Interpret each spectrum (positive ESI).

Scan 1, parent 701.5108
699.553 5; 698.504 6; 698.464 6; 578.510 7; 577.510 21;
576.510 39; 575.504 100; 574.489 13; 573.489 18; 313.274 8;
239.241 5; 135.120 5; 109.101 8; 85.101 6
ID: The ion is C39H74O8P+. A better scan would help confirm this. Eluted at 12.6 min.

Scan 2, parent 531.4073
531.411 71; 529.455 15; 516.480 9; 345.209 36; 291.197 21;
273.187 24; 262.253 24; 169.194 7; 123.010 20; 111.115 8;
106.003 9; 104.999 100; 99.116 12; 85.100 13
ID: By mass alone: 169.194 C12H25+, 99.116 C7H15+, 85.100 C6H13+. Eluted at 12.6 min.

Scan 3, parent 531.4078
531.407 78 <precursor>; 529.454 15; 529.258 7; 345.208 27 <C18H33O4S+>; 291.198 23 <C15H31O3S+>;
273.187 19 <C15H29O2S+>; 262.254 18; 169.196 8; 123.012 28; 111.116 16 <C8H15+>;
105.000 100 <C3H5O2S+>; 99.118 12; 97.100 17 <C7H13+>; 85.100 23 <C6H13+>
ID: Tentatively CCCCCCCCCCCCOC(=O)CCSCCC(=O)OCCCCCCC(O)CCCCC or a related isomer (C30H58O5S, [M+H]+). A better scan would help confirm this. Confidence 0.69. Eluted at 12.5 min.
Ranked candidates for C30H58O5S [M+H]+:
19% Didodecyl 3,3'-sulphinylbispropionate, CCCCCCCCCCCCOC(=O)CC[S+]([O-])CCC(=O)OCCCCCCCCCCCC
10% CCCCCCCCCCCCOC(=O)CCSCCC(=O)OCCCCCCC(O)CCCCC
71% something else

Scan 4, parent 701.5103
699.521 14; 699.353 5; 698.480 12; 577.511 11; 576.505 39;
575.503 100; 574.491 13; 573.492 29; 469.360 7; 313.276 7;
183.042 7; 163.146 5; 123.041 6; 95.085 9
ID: The ion is C39H74O8P+. Eluted at 12.6 min.

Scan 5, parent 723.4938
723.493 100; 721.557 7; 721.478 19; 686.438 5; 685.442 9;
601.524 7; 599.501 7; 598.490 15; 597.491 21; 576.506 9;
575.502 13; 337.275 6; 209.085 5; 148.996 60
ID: Ion formula probably C41H72O8P+. A better scan would help confirm this. Eluted at 12.6 min.

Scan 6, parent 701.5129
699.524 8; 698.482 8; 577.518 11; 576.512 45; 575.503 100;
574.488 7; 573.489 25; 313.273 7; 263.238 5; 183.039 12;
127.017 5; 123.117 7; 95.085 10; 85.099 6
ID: The ion is C39H74O8P+. A better scan would help confirm this. Eluted at 12.6 min.

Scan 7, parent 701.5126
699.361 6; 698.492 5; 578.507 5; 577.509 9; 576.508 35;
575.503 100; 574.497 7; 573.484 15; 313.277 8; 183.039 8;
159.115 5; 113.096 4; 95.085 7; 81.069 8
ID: The ion is C39H74O8P+. A better scan would help confirm this. Eluted at 12.6 min.

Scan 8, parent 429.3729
429.373 100 <precursor>; 427.224 7; 255.120 4; 219.137 11 <C14H19O2+>; 205.117 9;
201.165 5; 191.105 4 <C12H15O2+>; 177.093 8; 166.094 12; 165.090 59 <C10H13O2+>;
163.113 14; 149.095 8 <C10H13O+>; 123.040 5; 95.085 6 <C7H11+>
ID: Ion formula probably C29H49O2+. Confidence 0.83. Eluted at 12.5 min.

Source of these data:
Source: Citrus sinensis
MS platform: maXis 4G
Preparation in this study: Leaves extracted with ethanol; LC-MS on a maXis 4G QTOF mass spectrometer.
Extract: ethanol
Material: leaf
Method: maXis 4G LC-MS
Study: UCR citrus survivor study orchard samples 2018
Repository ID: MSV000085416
